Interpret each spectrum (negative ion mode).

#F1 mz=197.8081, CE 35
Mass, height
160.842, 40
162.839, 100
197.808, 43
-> Reads as inorganic or metal-containing ion. This scan alone may not settle the call. (p = 0.78). tR 1.8 min.

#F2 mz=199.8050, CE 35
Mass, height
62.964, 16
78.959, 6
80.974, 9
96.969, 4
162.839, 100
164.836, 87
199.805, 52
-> Reads as inorganic or metal-containing ion. (p = 0.80). tR 1.8 min.

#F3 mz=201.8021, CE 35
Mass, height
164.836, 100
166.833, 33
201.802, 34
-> Reads as inorganic or metal-containing ion. (p = 0.80). tR 1.8 min.

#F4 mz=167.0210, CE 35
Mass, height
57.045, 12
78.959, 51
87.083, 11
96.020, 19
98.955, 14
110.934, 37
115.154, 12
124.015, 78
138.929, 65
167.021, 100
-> [M-H]- of C5H4N4O3, probably Uric acid, O=c1[nH]c(=O)c2[nH]c(O)nc2[nH]1. Some main peaks are unassigned, so the spectrum may be mixed. tR 1.8 min.

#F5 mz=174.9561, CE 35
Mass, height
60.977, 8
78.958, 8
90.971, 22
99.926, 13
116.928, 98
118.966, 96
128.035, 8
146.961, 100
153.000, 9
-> Reads as inorganic or metal-containing ion. (p = 0.80). tR 1.8 min.

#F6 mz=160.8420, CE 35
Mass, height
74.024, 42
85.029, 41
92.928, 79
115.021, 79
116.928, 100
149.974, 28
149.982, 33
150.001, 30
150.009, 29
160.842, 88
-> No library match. No formula scored well. tR 1.8 min.

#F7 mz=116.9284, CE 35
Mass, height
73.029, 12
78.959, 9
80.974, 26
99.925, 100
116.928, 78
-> Reads as inorganic or metal-containing ion. (p = 0.80). tR 1.8 min.

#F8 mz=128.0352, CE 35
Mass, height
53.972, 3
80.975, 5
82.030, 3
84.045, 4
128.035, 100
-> Composition C5H6NO3-; not identified further. tR 1.8 min.

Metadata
Organism or sample type: Homo sapiens
MS platform: Thermo Fusion Tribrid Orbitrap
Study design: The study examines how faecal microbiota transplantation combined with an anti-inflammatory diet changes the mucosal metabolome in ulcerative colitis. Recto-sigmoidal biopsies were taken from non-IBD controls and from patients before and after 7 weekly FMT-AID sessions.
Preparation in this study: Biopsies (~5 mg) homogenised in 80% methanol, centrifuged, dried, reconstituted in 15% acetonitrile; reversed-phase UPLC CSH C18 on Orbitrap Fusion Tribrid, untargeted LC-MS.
This injection: material: colon biopsy; clinical group: non-IBD control; treatment: none (non-IBD control); factor: Control
Dataset: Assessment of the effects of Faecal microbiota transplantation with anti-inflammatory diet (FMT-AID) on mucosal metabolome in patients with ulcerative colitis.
